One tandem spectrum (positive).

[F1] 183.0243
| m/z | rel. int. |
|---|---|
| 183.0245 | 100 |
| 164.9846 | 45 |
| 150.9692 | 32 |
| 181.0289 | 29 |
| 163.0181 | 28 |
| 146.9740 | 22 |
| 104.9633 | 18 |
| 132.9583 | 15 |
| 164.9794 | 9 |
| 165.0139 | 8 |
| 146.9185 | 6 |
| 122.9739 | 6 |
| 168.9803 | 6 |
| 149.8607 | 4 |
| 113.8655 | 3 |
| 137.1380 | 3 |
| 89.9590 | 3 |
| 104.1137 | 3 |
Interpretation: Likely inorganic or metal-containing ion. (p = 0.80).
